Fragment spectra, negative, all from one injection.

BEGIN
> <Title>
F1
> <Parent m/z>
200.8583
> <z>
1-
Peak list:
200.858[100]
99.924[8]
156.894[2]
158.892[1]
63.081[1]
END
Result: Likely inorganic or metal-containing ion. Confidence 0.80. Eluted at 21.2 min. CE 21.5.

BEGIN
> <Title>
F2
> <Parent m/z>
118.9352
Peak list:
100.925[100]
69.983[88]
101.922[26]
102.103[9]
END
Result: Likely inorganic or metal-containing ion. Confidence 0.65. The spectrum may be mixed. Eluted at 21.2 min. CE 21.5.

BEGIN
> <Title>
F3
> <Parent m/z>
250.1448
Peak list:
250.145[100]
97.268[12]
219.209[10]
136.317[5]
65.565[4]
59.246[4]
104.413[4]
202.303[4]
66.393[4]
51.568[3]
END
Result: Likely inorganic or metal-containing ion. This scan alone may not settle the call. Confidence 0.78. Eluted at 21.2 min. CE 21.5.

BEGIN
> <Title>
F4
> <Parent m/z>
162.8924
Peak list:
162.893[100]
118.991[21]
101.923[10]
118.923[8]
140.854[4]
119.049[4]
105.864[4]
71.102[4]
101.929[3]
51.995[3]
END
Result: Likely inorganic or metal-containing ion. This scan alone may not settle the call. Confidence 0.78. Eluted at 21.2 min. CE 21.5.

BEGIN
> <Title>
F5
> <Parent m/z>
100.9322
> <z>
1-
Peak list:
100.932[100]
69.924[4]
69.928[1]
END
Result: Likely inorganic or metal-containing ion. This scan alone may not settle the call. Confidence 0.78. Eluted at 21.2 min. CE 21.5.

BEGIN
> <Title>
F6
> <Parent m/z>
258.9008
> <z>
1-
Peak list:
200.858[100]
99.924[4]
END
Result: Likely inorganic or metal-containing ion. This scan alone may not settle the call. Confidence 0.78. Eluted at 21.2 min. CE 21.5.

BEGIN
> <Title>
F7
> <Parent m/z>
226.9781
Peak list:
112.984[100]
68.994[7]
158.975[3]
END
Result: Likely inorganic or metal-containing ion. This scan alone may not settle the call. Confidence 0.78. Eluted at 21.2 min. CE 21.5.

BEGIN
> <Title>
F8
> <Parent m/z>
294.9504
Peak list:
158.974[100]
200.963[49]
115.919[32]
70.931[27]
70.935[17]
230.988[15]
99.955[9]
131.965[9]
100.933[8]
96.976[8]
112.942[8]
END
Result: Likely inorganic or metal-containing ion. Confidence 0.80. Eluted at 21.2 min. CE 21.5.

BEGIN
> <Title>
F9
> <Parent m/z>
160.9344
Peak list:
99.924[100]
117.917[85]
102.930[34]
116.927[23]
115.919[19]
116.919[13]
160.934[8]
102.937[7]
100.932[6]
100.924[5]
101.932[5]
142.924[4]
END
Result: Likely inorganic or metal-containing ion. Confidence 0.80. The spectrum may be mixed. Eluted at 21.2 min. CE 21.5.

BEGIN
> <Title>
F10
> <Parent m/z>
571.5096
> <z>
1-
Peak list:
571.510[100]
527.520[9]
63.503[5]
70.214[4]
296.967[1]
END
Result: Tentative composition C38H67O3-. This scan alone may not settle the call. Eluted at 21.2 min. CE 21.5.

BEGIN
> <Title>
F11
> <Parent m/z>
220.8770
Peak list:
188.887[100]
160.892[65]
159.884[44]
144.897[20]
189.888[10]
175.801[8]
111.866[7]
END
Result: Likely inorganic or metal-containing ion. Confidence 0.80. Eluted at 21.2 min. CE 21.5.

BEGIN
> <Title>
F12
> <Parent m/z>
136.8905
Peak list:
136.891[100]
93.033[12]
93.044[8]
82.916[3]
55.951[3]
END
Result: Likely inorganic or metal-containing ion. This scan alone may not settle the call. Confidence 0.78. Eluted at 21.2 min. CE 21.5.

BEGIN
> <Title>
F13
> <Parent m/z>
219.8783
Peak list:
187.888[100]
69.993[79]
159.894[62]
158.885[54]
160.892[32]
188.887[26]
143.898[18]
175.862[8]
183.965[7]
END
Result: Likely inorganic or metal-containing ion. Confidence 0.80. Eluted at 21.2 min. CE 21.5.

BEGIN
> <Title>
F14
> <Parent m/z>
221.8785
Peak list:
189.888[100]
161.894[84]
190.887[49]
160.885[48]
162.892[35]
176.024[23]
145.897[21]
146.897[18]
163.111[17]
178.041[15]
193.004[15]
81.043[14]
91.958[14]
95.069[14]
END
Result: Likely inorganic or metal-containing ion. Confidence 0.80. Eluted at 21.2 min. CE 21.5.

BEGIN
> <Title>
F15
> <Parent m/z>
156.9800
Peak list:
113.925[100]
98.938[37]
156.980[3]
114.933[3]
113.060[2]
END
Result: Likely inorganic or metal-containing ion. Confidence 0.80. Eluted at 21.3 min. CE 21.5.

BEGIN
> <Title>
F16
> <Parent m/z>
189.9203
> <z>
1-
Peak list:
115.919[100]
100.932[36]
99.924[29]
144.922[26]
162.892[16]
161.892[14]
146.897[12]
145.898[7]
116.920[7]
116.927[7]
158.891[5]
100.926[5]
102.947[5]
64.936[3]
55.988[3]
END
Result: Likely inorganic or metal-containing ion. Confidence 0.80. Eluted at 21.3 min. CE 21.5.

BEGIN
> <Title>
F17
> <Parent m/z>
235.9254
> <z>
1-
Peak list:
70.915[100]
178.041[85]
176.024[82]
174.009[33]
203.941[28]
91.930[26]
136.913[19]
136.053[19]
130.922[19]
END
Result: Likely inorganic or metal-containing ion. This scan alone may not settle the call. Confidence 0.78. Eluted at 21.3 min. CE 21.5.

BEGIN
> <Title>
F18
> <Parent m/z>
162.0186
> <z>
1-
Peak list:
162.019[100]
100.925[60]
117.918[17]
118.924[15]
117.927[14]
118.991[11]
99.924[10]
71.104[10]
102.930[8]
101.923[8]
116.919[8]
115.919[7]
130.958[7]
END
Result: Likely inorganic or metal-containing ion. Confidence 0.80. The spectrum may be mixed. Eluted at 21.3 min. CE 21.5.

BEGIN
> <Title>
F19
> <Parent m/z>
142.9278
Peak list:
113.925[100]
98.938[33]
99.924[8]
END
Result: Likely inorganic or metal-containing ion. Confidence 0.80. Eluted at 21.3 min. CE 21.5.

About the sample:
Organism: Solanum lycopersicum
Acquired on: Thermo Q Exactive Plus Orbitrap
Preparation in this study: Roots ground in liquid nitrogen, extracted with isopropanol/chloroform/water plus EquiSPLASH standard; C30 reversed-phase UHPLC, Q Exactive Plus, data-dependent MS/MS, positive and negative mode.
Sample: treatment: control (no waterlogging); strain: Moneymaker; method: C30 reversed phase, negative mode; material: roots; extract: isopropanol/chloroform/methanol lipid extraction
Data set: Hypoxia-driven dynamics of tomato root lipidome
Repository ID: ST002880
